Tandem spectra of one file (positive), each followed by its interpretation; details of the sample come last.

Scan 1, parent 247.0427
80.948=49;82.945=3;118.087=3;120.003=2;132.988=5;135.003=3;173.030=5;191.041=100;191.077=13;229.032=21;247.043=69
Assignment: Best ion formula, uncertain: C7H12NaO8+. The call may need more than this one scan. Much of the strong signal is not assigned to this ion. RT = 0.3 min

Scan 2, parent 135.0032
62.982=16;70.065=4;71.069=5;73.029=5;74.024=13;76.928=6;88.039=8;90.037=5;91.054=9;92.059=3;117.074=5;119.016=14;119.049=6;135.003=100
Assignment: No formula scored well. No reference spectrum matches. RT = 0.3 min

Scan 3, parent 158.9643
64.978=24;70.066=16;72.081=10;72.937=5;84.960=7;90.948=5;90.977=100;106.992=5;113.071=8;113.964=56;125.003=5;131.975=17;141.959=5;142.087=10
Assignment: Likely inorganic or metal-containing ion. This scan alone may not settle the call. (p = 0.78). RT = 0.3 min

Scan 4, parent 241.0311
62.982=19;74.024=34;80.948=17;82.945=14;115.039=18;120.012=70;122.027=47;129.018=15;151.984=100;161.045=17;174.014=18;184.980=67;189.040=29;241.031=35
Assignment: Likely Cystine, NC(CSSCC(N)C(=O)O)C(=O)O (C6H12N2O4S2, [M+H]+). Likely class: Carboxylic acids and derivatives. (p = 0.90). RT = 0.3 min.
Peak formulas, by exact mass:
241.031 precursor
151.984 C3H6NO2S2+ (C3H7NO2 lost)
129.018 C5H5O4+
122.027 C3H8NO2S+
120.012 C3H6NO2S+
115.039 C5H7O3+
74.024 C2H4NO2+
Chance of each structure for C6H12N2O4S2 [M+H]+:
Cystine, NC(CSSCC(N)C(=O)O)C(=O)O 0.90
not listed 0.10

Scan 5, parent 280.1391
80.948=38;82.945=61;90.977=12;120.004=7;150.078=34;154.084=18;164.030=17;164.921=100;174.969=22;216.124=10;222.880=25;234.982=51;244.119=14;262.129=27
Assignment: Likely formula C11H21NO7 ([M+H]+, ion C11H22NO7+). Much of the strong signal is not assigned to this ion. RT = 0.4 min

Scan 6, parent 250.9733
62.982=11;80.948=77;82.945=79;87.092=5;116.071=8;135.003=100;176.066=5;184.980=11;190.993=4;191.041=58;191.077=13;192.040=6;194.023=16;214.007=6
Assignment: No formula scored well. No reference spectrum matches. RT = 0.4 min

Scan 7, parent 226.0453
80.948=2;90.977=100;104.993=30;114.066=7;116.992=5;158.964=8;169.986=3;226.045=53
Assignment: Likely inorganic or metal-containing ion. (p = 0.80). RT = 0.4 min

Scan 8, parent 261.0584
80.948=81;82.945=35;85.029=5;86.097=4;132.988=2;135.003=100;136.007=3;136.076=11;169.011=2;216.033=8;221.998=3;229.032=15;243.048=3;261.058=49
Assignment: Best ion formula, uncertain: C8H14NaO8+. Much of the strong signal is not assigned to this ion. RT = 0.4 min

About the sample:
Source: Homo sapiens
Acquired on: Q Exactive
This injection: material: serum
Dataset: U19 T1000 Serum Untargeted Metabolomics
Keywords: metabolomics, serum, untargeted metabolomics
